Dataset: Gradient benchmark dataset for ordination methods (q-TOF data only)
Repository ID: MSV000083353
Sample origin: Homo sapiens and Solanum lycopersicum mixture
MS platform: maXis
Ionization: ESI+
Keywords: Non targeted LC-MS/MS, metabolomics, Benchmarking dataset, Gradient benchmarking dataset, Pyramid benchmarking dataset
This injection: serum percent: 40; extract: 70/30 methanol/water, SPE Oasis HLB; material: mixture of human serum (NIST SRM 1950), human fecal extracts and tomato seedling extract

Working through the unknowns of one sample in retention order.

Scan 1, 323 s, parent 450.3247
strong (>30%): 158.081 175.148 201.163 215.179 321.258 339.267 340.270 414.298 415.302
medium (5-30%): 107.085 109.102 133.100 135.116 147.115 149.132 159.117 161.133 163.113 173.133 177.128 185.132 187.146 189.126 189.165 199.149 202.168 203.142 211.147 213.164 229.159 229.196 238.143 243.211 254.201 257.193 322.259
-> The ion is C26H44NO5+. Estimated probability 1.00.
Peak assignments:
  107.085: C8H11+
  109.102: C8H13+
  133.100: C10H13+
  135.116: C10H15+
  149.132: C11H17+
  158.081: C7H12NO3+
  159.117: C12H15+
  161.133: C12H17+
  173.133: C13H17+
  175.148: C13H19+
  177.128: C12H17O+
  185.132: C14H17+
  189.126: C13H17O+
  199.149: C15H19+
  201.163: C15H21+
  203.142: C14H19O+
  213.164: C16H21+
  215.179: C16H23+
  229.159: C16H21O+
  229.196: C17H25+
  238.143: C13H20NO3+
  243.211: C18H27+
  321.258: C24H33+ (C2H11NO5 lost)
  339.267: C24H35O+ (C2H9NO4 lost)

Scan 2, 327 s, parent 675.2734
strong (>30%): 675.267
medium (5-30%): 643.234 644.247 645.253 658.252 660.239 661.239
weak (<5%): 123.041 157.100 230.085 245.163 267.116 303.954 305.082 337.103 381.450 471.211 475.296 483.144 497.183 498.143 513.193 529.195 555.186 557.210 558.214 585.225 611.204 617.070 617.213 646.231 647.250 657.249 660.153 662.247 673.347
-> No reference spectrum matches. No formula scored well.

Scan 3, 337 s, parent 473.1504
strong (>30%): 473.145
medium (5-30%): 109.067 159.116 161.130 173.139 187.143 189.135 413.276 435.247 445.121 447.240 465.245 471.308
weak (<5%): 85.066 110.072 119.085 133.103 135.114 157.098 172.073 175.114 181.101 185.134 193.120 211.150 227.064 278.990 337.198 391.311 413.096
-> Tentative composition C22H27ClN2NaO6+. This ion alone may not settle the call.

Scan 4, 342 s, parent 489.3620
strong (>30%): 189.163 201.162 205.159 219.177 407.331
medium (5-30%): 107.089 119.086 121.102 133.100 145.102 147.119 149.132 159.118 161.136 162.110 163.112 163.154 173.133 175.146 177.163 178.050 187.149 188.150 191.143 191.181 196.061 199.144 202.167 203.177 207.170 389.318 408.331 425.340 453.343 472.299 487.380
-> The ion is C30H49O5+. A better scan would help confirm this.

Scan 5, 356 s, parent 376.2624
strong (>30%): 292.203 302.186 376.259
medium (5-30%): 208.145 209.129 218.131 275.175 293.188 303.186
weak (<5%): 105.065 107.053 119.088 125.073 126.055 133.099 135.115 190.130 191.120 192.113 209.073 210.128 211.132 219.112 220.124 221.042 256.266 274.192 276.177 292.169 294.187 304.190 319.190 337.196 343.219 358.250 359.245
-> [M+H]+ of C21H33N3O3; a weak lead is CC(C)(C)C(=O)Nc1cc(NC(=O)C(C)(C)C)cc(NC(=O)C(C)(C)C)c1 or something close to it. Estimated probability 0.52.
Structure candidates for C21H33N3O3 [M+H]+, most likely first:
  0.41 CC(C)(C)C(=O)Nc1cc(NC(=O)C(C)(C)C)cc(NC(=O)C(C)(C)C)c1
  0.59 not listed
Peak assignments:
  126.055: C6H8NO2+
  208.145: C11H18N3O+ (C10H16O2 lost)
  219.112: C12H15N2O2+ (C9H19NO lost)
  274.192: C16H24N3O+ (C5H10O2 lost)
  275.175: C16H23N2O2+ (C5H11NO lost)
  293.188: C19H23N3+•
  302.186: C17H24N3O2+ (C4H10O lost)
  358.250: C21H32N3O2+ (H2O lost)
  376.259: C21H34N3O3+ precursor

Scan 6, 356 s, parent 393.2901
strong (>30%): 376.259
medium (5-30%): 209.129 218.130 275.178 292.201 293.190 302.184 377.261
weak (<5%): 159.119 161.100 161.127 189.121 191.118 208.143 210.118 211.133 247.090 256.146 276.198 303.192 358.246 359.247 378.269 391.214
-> [M+NH4]+ of C21H33N3O3; a weak lead is CC(C)(C)C(=O)Nc1cc(NC(=O)C(C)(C)C)cc(NC(=O)C(C)(C)C)c1 or something close to it. Likely class: Benzene and substituted derivatives. Estimated probability 0.52.
Structure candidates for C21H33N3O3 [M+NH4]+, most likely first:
  0.39 CC(C)(C)C(=O)Nc1cc(NC(=O)C(C)(C)C)cc(NC(=O)C(C)(C)C)c1
  0.05 N-[3,5-bis(2-methylbutanoylamino)phenyl]-2-methylbutanamide, CCC(C)C(=O)Nc1cc(NC(=O)C(C)CC)cc(NC(=O)C(C)CC)c1
  0.56 not listed
Peak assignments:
  209.129: C11H17N2O2+ (C10H20N2O lost)
  292.201: C16H26N3O2+ (C5H11NO lost)
  376.259: C21H34N3O3+ (NH3 lost)

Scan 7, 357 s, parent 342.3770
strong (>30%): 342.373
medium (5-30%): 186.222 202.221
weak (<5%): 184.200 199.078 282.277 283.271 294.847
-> The ion is C22H48NO+. A better scan would help confirm this.

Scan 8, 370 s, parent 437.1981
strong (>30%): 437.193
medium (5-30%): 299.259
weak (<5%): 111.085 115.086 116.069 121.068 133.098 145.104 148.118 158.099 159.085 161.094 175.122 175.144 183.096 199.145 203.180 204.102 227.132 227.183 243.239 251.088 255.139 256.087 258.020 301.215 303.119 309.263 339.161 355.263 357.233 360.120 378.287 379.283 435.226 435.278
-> Tentative composition C24H30NaO6+. A better scan would help confirm this.

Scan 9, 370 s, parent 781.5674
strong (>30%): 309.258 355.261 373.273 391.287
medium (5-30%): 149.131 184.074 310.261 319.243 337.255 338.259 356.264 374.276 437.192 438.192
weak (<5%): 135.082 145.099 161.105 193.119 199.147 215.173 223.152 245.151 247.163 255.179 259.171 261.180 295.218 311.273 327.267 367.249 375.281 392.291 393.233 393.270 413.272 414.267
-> The ion is C48H77O8+. A better scan would help confirm this.

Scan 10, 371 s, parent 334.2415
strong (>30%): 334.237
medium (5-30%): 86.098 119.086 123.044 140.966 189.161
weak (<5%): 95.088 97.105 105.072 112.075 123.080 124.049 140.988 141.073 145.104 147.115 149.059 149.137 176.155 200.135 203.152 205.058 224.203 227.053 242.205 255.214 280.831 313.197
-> Tentative composition C20H32NO3+.

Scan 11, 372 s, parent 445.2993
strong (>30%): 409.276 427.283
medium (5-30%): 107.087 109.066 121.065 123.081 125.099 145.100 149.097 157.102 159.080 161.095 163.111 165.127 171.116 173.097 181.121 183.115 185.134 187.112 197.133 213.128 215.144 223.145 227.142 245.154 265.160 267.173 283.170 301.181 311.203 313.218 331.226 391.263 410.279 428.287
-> Likely formula C27H40O5 ([M+H]+, ion C27H41O5+). Estimated probability 0.88.
Structure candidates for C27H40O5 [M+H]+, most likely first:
  0.19 CC1CCC2(OC1)OC1CC3C4CCC5=CC(O)C(O)CC5(C)C4CC(=O)C3(C)C1C2C
  0.05 CC1CCC2(OC1)OC1CC3C4CCC5CC(O)(O)CCC5(C)C4=CC(=O)C3(C)C1C2C
  0.76 not listed
Peak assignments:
  121.065: C8H9O+
  123.081: C8H11O+
  145.100: C11H13+
  157.102: C12H13+
  159.080: C11H11O+
  163.111: C11H15O+
  165.127: C11H17O+
  171.116: C13H15+
  181.121: C11H17O2+
  187.112: C13H15O+
  197.133: C15H17+
  213.128: C15H17O+
  215.144: C15H19O+
  227.142: C16H19O+
  245.154: C16H21O2+
  283.170: C19H23O2+ (C8H18O3 lost)
  331.226: C21H31O3+ (C6H10O2 lost)
  391.263: C27H35O2+ (3 H2O lost)
  427.283: C27H39O4+ (H2O lost)

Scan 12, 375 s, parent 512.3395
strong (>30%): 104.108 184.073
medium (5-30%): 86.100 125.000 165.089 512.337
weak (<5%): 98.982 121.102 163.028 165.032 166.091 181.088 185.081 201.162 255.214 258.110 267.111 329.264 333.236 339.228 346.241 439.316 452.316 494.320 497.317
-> Tentatively the lipid LPC 16:0;O (C24H50NO8P, [M+H]+). A better scan would help confirm this. Estimated probability 0.78.
Peak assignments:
  125.000: C2H6O4P+
  184.073: C5H15NO4P+
  512.337: C24H51NO8P+ precursor

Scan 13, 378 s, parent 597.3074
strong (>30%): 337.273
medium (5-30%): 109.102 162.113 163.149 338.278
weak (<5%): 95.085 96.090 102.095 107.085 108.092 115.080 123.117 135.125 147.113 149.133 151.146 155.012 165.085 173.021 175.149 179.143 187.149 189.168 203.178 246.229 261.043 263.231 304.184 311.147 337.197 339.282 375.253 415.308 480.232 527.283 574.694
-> Tentatively the lipid LPI 18:2 (C27H49O12P, [M+H]+). A better scan would help confirm this. Estimated probability 0.56.
Peak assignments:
  95.085: C7H11+
  109.102: C8H13+
  337.273: C21H37O3+

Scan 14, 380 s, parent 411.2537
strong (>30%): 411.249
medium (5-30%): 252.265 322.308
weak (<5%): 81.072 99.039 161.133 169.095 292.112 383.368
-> Tentative composition C24H36NaO4+. A better scan would help confirm this.

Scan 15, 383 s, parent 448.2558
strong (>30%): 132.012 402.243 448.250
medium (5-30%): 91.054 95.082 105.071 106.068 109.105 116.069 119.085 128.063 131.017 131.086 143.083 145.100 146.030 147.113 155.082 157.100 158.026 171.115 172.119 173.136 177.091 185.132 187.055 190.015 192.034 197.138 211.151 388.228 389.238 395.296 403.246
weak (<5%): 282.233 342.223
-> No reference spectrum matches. No formula scored well. By mass alone: 155.082 C7H11N2O2+, 147.113 C6H15N2O2+, 145.100 C11H13+, 91.054 C7H7+.

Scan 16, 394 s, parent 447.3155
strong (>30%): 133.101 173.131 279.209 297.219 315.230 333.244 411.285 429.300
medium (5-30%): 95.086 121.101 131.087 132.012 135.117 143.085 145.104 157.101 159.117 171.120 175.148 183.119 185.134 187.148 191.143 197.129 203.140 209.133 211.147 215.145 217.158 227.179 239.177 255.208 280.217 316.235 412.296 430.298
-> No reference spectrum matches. No formula scored well. Neutral losses: H2O to 429.300. By mass alone: 157.101 C12H13+, 143.085 C11H11+, 135.117 C10H15+, 133.101 C10H13+, 121.101 C9H13+, 95.086 C7H11+.
